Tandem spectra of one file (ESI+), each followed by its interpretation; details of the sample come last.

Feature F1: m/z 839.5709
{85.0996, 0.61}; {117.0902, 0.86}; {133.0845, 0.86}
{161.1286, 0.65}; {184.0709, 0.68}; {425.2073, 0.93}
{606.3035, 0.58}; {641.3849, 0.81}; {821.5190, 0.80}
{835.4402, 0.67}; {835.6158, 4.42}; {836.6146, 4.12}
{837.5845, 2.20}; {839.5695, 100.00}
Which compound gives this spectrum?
Best ion formula, uncertain: C41H84NaO15+. This ion alone may not settle the call. Retention 395 s.

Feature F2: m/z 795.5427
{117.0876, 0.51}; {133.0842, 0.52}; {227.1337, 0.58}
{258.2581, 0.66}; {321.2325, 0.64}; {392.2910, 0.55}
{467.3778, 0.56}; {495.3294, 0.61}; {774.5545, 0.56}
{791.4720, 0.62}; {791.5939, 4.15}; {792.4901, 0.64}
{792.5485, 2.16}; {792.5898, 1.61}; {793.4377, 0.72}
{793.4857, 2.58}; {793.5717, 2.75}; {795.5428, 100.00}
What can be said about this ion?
Best ion formula, uncertain: C39H80NaO14+. This ion alone may not settle the call. Retention 395 s.

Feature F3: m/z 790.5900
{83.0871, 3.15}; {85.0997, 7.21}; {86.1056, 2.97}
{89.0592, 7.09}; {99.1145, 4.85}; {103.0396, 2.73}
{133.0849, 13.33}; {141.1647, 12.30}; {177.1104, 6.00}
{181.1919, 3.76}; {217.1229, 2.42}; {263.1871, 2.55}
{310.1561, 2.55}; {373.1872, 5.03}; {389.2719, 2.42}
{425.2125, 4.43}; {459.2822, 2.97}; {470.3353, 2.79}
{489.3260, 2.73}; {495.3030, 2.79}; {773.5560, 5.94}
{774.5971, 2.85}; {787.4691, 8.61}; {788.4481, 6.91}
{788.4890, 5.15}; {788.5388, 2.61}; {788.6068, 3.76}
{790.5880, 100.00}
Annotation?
Best ion formula, uncertain: C39H84NO14+. This scan alone may not settle the call. Retention 396 s.

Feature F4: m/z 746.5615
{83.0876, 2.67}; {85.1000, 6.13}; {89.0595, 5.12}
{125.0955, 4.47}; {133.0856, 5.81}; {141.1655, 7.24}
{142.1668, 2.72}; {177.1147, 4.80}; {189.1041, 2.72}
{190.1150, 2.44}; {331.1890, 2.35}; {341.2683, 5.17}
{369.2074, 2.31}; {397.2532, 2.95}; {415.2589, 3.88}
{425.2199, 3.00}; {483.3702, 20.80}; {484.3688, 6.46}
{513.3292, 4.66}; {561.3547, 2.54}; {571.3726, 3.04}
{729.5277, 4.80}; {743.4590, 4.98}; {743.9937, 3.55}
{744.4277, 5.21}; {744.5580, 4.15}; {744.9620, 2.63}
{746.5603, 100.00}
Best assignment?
Best ion formula, uncertain: C37H80NO13+. This scan alone may not settle the call. Retention 397 s.

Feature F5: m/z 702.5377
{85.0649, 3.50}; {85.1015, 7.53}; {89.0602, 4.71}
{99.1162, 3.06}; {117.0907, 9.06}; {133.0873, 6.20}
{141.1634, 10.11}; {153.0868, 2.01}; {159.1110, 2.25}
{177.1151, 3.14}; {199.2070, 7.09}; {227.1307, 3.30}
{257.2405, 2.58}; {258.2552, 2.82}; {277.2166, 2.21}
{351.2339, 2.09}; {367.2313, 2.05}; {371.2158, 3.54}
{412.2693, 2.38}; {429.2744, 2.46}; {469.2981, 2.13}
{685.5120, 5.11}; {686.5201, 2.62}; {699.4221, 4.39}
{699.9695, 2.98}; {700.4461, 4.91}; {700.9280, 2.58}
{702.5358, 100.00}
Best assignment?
Best ion formula, uncertain: C35H76NO12+. This scan alone may not settle the call. Retention 397 s.

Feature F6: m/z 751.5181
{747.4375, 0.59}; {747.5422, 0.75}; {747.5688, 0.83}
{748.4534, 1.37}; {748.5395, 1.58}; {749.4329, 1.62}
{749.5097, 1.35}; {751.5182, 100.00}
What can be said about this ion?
The ion is C37H76NaO13+. This ion alone may not settle the call. Retention 398 s.

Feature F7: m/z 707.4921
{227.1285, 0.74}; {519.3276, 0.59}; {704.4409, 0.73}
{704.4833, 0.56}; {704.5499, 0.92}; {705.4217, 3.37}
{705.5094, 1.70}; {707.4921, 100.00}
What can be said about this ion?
Best ion formula, uncertain: C35H72NaO12+. This ion alone may not settle the call. Retention 399 s.

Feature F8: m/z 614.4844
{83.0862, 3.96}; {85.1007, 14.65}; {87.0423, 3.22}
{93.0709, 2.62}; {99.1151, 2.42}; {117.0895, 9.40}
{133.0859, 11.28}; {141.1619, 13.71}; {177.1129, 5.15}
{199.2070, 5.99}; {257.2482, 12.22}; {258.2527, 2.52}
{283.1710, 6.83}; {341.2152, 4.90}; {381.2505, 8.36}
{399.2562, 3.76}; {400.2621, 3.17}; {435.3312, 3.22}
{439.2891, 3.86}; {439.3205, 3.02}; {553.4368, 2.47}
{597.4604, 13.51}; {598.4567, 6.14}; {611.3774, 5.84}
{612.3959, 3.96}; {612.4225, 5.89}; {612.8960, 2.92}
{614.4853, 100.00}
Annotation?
Best ion formula, uncertain: C31H68NO10+. This scan alone may not settle the call. Retention 400 s.

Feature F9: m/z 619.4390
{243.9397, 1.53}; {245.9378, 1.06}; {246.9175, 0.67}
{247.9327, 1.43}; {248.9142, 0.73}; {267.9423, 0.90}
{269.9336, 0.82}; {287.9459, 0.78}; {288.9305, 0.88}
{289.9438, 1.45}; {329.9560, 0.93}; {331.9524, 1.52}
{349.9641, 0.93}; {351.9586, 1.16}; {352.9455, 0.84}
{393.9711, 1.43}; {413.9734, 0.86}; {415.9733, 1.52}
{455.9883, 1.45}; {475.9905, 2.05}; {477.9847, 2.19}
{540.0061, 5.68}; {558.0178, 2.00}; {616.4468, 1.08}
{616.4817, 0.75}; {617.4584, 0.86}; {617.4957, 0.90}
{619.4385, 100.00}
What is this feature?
The ion is C31H64NaO10+. This ion alone may not settle the call. Retention 401 s.

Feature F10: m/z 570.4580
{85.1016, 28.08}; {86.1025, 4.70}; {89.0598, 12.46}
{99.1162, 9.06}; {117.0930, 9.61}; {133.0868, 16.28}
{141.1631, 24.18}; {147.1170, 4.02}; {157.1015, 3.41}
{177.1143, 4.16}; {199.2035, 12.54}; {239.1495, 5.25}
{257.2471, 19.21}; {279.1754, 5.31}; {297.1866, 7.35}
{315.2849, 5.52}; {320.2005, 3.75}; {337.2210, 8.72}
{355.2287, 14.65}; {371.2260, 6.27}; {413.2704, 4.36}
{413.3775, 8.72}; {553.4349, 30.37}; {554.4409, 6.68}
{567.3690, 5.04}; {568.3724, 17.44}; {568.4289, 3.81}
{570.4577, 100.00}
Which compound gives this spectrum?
The ion is C29H64NO9+. This scan alone may not settle the call. Retention 401 s.

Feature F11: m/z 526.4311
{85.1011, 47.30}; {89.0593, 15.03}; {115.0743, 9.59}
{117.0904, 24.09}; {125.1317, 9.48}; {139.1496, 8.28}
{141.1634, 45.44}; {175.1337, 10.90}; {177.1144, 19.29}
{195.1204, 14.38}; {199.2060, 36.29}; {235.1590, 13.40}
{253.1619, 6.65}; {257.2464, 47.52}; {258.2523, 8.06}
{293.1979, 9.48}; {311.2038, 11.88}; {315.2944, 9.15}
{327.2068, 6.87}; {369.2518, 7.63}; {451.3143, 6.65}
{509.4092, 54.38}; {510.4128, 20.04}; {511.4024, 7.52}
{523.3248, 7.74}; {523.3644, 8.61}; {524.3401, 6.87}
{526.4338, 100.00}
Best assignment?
Fragments with one fitting formula: 141.1634 C10H21+, 125.1317 C9H17+, 89.0593 C4H9O2+, 85.1011 C6H13+. Possible markers: 89.0593 (polyethylene glycol unit). Formula: undetermined. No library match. Retention 402 s.

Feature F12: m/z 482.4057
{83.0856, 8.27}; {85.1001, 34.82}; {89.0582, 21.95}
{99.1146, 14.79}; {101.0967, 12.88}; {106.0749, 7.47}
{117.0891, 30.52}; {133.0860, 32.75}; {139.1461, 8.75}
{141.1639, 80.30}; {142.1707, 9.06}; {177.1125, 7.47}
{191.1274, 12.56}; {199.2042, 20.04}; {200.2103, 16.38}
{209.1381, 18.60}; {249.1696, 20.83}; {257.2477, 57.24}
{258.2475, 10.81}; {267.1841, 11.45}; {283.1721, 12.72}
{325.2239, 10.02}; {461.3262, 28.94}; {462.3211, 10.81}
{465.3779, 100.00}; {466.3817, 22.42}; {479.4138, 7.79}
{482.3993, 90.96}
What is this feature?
Losses from the precursor: NH3 to 465.3779. Fragments with one fitting formula: 141.1639 C10H21+, 133.0860 C6H13O3+, 83.0856 C6H11+. Possible markers: 133.0860 (polyethylene glycol unit). Formula: undetermined. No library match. Retention 403 s.

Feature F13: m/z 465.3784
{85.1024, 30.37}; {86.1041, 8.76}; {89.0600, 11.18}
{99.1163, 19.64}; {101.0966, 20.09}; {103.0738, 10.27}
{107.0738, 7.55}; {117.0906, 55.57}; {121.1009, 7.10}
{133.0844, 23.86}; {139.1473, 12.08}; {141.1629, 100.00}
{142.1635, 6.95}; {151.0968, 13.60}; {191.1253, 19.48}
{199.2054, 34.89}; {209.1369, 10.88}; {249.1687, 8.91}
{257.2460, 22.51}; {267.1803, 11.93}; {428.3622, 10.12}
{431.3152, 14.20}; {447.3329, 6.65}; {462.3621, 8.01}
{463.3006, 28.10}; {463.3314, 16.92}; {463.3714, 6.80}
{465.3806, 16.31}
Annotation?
Ion C25H53O7+, likely [M+H]+ of C25H52O7; structure open. Class: Organooxygen compounds. Retention 404 s.
Assigned peaks: 99.1163 C7H15+; 101.0966 C6H13O+; 117.0906 C6H13O2+; 121.1009 C9H13+; 139.1473 C10H19+; 141.1629 C10H21+; 151.0968 C6H15O4+; 199.2054 C13H27O+; 209.1369 C9H21O5+; 249.1687 C12H25O5+; 257.2460 C16H33O2+; 267.1803 C12H27O6+; 465.3806 C25H53O7+ precursor
Chance of each structure for C25H52O7 [M+H]+: CCCCCCCCCCOCC(C)OCC(C)OCC(C)OCCOCCOCCO (in silico), p=0.14; something else, p=0.86

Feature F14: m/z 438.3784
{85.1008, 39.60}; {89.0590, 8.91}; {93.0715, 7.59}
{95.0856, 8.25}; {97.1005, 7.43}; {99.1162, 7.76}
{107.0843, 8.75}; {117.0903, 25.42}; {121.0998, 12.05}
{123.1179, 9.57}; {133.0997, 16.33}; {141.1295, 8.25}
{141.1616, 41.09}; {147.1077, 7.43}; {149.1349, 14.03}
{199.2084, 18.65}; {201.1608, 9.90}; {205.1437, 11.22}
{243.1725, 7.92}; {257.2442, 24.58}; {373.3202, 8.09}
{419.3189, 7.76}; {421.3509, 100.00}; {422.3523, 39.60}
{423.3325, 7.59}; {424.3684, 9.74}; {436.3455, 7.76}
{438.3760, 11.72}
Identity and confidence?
Best ion formula, uncertain: C23H52NO6+. This ion alone may not settle the call. Retention 404 s.
Assigned peaks: 85.1008 C6H13+; 95.0856 C7H11+; 97.1005 C7H13+; 99.1162 C7H15+; 107.0843 C8H11+; 117.0903 C6H13O2+; 205.1437 C10H21O4+; 421.3509 C23H49O6+ loss of NH3; 438.3760 C23H52NO6+ precursor

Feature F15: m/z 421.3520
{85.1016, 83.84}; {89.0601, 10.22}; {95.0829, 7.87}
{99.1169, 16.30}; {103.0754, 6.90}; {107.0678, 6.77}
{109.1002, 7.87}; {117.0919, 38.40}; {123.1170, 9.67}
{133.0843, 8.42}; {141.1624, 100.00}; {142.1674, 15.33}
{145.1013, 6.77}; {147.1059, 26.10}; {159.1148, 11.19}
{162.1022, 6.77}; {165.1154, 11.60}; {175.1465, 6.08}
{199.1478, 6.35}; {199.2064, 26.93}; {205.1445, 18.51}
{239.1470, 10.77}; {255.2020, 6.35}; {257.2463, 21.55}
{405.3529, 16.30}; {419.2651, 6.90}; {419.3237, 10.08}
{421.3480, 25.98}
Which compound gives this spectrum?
Ion C23H49O6+, likely [M+H]+ of C23H48O6; structure open. This scan alone may not settle the call. Retention 405 s.
Assigned peaks: 85.1016 C6H13+; 99.1169 C7H15+; 103.0754 C5H11O2+; 109.1002 C8H13+; 123.1170 C9H15+; 141.1624 C10H21+; 145.1013 C11H13+; 199.1478 C15H19+; 257.2463 C16H33O2+; 421.3480 C23H49O6+ precursor

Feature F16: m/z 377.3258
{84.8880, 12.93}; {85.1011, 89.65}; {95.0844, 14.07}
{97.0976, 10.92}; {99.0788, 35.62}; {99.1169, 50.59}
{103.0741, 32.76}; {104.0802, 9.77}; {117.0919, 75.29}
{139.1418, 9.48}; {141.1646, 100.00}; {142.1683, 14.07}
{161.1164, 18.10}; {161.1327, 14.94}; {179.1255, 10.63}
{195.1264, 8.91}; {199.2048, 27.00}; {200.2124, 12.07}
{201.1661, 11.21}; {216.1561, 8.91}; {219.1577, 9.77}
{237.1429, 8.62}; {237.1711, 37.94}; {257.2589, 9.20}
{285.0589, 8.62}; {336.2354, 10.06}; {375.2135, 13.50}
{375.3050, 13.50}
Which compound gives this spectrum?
Best ion formula, uncertain: C21H45O5+. This scan alone may not settle the call. Retention 405 s.

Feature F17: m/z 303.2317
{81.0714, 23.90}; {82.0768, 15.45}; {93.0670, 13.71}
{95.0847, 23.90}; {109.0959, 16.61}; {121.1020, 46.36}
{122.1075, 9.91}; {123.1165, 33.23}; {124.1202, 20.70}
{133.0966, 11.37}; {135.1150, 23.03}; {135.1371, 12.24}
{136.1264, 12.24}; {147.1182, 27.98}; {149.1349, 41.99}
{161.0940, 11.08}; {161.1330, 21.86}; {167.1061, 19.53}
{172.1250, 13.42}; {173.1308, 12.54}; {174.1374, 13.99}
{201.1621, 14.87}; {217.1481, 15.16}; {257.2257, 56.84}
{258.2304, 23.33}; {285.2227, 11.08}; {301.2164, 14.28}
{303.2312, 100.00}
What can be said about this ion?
The ion is C20H31O2+. Retention 406 s.

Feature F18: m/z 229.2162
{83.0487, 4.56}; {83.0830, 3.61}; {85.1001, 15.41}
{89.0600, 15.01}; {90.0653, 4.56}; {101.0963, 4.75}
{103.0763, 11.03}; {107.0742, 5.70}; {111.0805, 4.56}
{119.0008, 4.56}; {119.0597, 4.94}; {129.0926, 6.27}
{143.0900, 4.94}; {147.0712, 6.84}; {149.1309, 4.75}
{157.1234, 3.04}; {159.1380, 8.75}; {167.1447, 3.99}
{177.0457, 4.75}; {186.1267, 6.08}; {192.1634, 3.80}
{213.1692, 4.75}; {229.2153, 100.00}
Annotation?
Ion C14H29O2+, likely [M+H]+ of C14H28O2; structure open. Retention 408 s.

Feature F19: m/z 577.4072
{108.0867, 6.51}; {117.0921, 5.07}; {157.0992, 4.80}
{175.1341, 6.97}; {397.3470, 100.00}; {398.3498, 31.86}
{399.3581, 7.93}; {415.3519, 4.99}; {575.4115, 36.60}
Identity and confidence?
Ion C34H57O7+, likely [M+H]+ of C34H56O7; structure open. This scan alone may not settle the call. Retention 408 s.
Assigned peaks: 397.3470 C28H45O+
Chance of each structure for C34H56O7 [M+H]+: CC(C)C(C)CCC(C)C1CCC2C3CC=C4CC(OC5OC(CO)C(O)C(O)C5O)CCC4(C)C3C(=O)CC12C, p=0.09; CC1CCC2(CC3CC4C5CCC6CC(OC7OC(CO)C(O)C(O)C7O)CCC6(C)C5CCC4(C)C3C2C)OC1, p=0.06; CC(=O)OCC12CCC3C(CC(OC(C)=O)C4(O)CC(OC(C)=O)CCC34C)C1CCC2C(C)CCC(C)C(C)C, p=0.03; something else, p=0.82
